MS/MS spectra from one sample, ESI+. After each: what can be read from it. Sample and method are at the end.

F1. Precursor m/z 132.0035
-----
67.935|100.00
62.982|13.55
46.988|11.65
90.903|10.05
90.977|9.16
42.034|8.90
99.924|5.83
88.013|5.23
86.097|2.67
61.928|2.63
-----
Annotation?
Reads as inorganic or metal-containing ion.

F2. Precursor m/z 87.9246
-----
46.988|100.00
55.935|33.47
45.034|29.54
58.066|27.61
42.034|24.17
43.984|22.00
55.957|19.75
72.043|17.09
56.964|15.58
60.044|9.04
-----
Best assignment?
Reads as inorganic or metal-containing ion.

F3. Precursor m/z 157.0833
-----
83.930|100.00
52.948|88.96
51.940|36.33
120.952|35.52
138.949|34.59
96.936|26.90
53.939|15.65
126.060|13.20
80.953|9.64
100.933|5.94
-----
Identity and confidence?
Reads as inorganic or metal-containing ion.

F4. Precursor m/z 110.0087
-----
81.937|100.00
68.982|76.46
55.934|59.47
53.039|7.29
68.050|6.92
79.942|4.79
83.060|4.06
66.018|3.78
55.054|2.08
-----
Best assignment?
Reads as inorganic or metal-containing ion.

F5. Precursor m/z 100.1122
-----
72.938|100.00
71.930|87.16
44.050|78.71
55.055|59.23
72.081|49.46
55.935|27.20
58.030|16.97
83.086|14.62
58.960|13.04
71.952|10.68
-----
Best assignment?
Precursor loses NH3 to 83.086, C2H4 to 72.081, C2H7N to 55.055, C4H8 to 44.050. Peaks explained: 72.081 C4H10N+, 55.055 C4H7+, 44.050 C2H6N+. C6H14N+; most likely C6H13N as [M+H]+. No structure assigned. Much of the strong signal is not assigned to this ion.

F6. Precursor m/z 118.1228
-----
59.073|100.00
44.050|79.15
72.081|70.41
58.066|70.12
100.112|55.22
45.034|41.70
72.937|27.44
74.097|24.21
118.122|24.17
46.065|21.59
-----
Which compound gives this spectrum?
Precursor loses H2O to 100.112, C2H6O to 72.081. [M+H]+ of C6H15NO, probably N,N-Diethylethanolamine, CCN(CC)CCO.
Ranked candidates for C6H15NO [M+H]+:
N,N-Diethylethanolamine, CCN(CC)CCO 79%
none of these 21%

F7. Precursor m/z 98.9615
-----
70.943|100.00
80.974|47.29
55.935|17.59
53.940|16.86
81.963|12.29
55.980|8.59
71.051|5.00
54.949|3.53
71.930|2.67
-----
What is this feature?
Reads as inorganic or metal-containing ion.

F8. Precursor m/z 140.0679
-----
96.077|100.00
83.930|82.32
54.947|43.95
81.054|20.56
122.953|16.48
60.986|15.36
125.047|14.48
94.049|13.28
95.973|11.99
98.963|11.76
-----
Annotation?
Precursor loses CO2 to 96.077. Tentative composition C5H11NNaO2+. The call may need more than this one scan. Much of the strong signal is not assigned to this ion.

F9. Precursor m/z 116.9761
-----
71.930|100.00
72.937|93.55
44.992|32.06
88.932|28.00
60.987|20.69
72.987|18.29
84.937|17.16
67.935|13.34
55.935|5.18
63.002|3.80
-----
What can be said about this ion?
Reads as inorganic or metal-containing ion.

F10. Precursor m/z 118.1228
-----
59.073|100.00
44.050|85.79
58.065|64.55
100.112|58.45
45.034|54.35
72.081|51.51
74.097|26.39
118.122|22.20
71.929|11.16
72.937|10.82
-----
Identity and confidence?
Precursor loses H2O to 100.112, C2H6O to 72.081. [M+H]+ of C6H15NO, probably N,N-Diethylethanolamine, CCN(CC)CCO.
Ranked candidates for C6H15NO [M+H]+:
N,N-Diethylethanolamine, CCN(CC)CCO 80%
none of these 20%

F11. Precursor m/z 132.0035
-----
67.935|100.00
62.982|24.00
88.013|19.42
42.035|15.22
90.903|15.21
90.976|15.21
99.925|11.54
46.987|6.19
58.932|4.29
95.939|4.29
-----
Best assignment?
Reads as inorganic or metal-containing ion.

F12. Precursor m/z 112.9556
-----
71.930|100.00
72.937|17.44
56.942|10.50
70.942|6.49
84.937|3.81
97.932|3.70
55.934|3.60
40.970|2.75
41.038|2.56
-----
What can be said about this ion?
Reads as inorganic or metal-containing ion.

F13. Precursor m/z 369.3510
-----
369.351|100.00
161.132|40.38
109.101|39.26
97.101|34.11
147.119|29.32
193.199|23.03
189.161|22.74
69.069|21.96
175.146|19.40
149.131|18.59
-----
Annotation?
The ion is C27H45+.

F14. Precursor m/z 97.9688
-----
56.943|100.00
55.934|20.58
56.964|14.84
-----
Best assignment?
Reads as inorganic or metal-containing ion.

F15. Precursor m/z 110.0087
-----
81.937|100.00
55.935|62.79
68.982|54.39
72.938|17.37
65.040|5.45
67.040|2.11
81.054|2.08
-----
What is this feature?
Reads as inorganic or metal-containing ion.

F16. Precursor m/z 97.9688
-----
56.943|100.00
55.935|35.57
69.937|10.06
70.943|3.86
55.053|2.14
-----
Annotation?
Reads as inorganic or metal-containing ion.

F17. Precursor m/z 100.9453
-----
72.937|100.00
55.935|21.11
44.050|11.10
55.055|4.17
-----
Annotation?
Reads as inorganic or metal-containing ion.

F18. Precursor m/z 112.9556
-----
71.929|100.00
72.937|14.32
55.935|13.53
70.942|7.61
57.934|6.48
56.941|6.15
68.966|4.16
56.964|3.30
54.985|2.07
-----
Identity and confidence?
Reads as inorganic or metal-containing ion.

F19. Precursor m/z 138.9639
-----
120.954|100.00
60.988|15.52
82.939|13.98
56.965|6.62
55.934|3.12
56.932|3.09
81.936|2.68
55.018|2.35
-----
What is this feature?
Reads as inorganic or metal-containing ion.

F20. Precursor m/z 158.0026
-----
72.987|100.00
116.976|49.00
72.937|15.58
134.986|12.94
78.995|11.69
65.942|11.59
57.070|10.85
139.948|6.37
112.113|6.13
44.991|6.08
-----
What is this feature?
Reads as inorganic or metal-containing ion.

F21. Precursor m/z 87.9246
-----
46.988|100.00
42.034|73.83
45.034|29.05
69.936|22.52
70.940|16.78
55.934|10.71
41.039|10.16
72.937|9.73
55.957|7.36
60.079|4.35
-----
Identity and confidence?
Unassigned.

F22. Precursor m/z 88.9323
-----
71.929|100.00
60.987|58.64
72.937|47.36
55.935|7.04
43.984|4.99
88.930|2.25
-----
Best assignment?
Reads as inorganic or metal-containing ion.

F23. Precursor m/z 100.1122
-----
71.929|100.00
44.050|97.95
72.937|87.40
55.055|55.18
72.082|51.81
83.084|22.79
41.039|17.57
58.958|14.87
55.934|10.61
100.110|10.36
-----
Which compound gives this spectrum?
Precursor loses C2H4 to 72.082, C2H7N to 55.055, C4H8 to 44.050, C3H9N to 41.039. Peaks explained: 55.055 C4H7+, 44.050 C2H6N+. C6H14N+; most likely C6H13N as [M+H]+. No structure assigned.

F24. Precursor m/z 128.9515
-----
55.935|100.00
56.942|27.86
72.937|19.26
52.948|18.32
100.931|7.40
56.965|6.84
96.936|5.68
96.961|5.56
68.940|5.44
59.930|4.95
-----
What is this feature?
Reads as inorganic or metal-containing ion.

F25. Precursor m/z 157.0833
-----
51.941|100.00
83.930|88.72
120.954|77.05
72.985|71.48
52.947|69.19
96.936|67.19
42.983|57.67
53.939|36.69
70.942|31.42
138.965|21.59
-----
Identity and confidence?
Reads as inorganic or metal-containing ion.

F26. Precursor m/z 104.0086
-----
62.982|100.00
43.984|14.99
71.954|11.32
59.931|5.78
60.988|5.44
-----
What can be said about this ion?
Reads as inorganic or metal-containing ion.

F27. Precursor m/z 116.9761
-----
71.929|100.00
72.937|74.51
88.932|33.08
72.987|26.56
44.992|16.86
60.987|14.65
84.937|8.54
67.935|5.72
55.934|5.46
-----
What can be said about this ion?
Reads as inorganic or metal-containing ion.

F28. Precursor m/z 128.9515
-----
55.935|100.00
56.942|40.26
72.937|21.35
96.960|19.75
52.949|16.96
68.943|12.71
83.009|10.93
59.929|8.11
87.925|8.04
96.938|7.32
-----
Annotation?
Reads as inorganic or metal-containing ion.

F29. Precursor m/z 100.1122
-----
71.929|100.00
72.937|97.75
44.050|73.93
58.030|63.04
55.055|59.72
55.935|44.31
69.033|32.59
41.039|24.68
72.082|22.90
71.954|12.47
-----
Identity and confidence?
Precursor loses C2H4 to 72.082, C2H7N to 55.055, C4H8 to 44.050, C3H9N to 41.039. C6H14N+; most likely C6H13N as [M+H]+. No structure assigned. Much of the strong signal is not assigned to this ion.

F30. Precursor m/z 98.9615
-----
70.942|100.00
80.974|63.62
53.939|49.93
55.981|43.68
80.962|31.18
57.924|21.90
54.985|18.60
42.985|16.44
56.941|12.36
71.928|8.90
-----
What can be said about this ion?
Reads as inorganic or metal-containing ion.

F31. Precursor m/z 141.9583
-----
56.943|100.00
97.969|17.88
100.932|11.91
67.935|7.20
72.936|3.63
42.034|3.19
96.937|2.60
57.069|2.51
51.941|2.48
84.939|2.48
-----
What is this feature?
Reads as inorganic or metal-containing ion.

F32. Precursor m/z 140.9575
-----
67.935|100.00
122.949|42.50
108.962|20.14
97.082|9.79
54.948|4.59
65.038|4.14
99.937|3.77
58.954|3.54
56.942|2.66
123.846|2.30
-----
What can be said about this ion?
Reads as inorganic or metal-containing ion.

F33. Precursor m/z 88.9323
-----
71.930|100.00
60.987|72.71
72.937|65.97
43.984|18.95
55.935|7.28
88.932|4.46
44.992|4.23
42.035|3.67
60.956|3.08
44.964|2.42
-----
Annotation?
Reads as inorganic or metal-containing ion.

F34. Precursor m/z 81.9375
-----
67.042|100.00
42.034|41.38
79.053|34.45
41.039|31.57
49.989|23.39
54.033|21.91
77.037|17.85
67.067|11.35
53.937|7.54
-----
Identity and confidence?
Unassigned.

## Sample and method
Sample origin: Homo sapiens
Acquired on: 6545 Q-TOF LC/MS
Study: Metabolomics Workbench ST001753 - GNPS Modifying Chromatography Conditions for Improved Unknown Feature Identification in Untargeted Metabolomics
